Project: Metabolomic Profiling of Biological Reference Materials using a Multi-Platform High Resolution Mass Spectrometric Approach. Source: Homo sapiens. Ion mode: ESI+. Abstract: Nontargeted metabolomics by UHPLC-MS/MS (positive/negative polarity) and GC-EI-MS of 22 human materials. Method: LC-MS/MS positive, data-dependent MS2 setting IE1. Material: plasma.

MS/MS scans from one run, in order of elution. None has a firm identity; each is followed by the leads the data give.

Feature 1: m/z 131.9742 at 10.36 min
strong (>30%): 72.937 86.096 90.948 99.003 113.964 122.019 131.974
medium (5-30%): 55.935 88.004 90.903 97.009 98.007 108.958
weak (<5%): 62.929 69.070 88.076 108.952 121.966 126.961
Probably not a sample metabolite as such: iron adduct ion, FeC2H6NO2+.

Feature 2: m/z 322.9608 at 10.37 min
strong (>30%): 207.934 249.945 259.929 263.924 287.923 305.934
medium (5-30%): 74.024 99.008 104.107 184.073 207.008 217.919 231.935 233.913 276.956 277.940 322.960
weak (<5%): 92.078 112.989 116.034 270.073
Tentative composition C10H11BrClN2O3+. What was isolated is the M+2 isotope of that ion.

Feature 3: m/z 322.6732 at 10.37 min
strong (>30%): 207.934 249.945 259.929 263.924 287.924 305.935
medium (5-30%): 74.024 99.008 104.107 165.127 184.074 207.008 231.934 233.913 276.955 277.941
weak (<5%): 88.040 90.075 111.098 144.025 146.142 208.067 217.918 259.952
Likely inorganic or metal-containing ion.

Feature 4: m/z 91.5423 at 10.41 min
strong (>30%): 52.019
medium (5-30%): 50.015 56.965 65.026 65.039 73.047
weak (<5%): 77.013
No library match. No confident formula.

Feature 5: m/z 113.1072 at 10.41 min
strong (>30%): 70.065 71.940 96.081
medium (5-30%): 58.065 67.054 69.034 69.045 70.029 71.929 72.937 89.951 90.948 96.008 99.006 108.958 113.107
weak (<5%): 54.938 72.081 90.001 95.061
Tentative composition C6H13N2+.

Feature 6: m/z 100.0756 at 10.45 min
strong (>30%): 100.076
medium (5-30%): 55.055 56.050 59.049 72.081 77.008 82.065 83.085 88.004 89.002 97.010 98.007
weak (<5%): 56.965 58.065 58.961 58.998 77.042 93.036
Ion formula C5H10NO+; adduct and structure open.

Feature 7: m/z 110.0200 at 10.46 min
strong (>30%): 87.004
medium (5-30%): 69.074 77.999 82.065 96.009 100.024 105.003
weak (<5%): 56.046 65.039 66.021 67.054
Probably not a sample metabolite as such: magnesium adduct ion, MgC2H4N3O+. This scan alone may not settle the call.

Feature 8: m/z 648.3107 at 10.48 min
strong (>30%): 465.246 589.238 [C25H43NaO12P+]
medium (5-30%): 86.096 [C5H12N+] 184.073 409.219 [C20H34NaO7+] 648.311 [C28H52NNaO12P+ (precursor)]
weak (<5%): 217.927 236.224 458.115
Ion C28H52NNaO12P+, likely [M+Na]+ of C28H52NO12P; structure open.

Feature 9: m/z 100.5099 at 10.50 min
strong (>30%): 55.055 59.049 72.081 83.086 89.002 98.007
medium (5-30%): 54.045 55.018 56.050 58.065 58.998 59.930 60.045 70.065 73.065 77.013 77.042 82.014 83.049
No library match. No confident formula.

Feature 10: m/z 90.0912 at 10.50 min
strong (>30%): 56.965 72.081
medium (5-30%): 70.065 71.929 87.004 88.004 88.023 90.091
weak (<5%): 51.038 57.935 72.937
Ion formula C4H12NO+; adduct and structure open. Some main peaks are unassigned, so the spectrum may be mixed.

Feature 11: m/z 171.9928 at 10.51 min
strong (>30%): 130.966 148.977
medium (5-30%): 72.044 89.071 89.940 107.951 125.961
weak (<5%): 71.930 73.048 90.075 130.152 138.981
Likely inorganic or metal-containing ion.

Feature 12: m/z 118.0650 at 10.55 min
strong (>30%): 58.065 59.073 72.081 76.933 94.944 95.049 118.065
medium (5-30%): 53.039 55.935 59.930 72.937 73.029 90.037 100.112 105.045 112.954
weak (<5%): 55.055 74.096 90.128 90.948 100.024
Ion formula C8H8N+; adduct and structure open.

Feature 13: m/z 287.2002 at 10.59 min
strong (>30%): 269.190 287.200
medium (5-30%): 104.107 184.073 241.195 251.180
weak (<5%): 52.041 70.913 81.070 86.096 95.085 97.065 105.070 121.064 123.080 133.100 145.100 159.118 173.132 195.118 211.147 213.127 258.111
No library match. No confident formula. Precursor loses H2O to 269.190, 2 H2O to 251.180, CH2O2 to 241.195. By mass alone: 123.080 C8H11O+, 121.064 C8H9O+, 105.070 C8H9+, 97.065 C6H9O+, 95.085 C7H11+, 86.096 C5H12N+, 81.070 C6H9+.

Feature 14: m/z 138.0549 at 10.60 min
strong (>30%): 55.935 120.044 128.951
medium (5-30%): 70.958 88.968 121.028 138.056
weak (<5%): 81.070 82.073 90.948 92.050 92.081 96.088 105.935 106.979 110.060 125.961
Ion formula C7H8NO2+; adduct and structure open. Some main peaks are unassigned, so the spectrum may be mixed.

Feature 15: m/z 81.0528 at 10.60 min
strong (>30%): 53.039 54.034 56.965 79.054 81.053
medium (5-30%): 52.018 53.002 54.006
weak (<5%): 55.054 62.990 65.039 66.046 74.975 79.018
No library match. No confident formula.

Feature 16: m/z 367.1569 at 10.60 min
strong (>30%): 211.148 [C16H19+] 251.179 269.190 [C19H25O+] 367.157 [C19H27O5S+ (precursor)]
medium (5-30%): 97.064 [C6H9O+] 157.101 [C12H13+] 195.117 [C15H15+] 209.132 [C16H17+] 251.884 293.895 349.886
weak (<5%): 81.070 93.990 95.086 104.107 105.070 131.085 145.101 [C11H13+] 147.117 [C11H15+] 155.086 173.133 [C13H17+] 175.111 181.100 195.133 213.126 241.195 269.219 287.201 303.879 307.875 311.094 349.147
Ion C19H27O5S+, likely [M+H]+ of C19H26O5S; structure open.
Possible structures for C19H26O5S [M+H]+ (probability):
CC12CCC(OS(=O)(=O)O)CC1=CCC1C2=CCC2(C)C(=O)CCC12 0.36
not listed 0.64
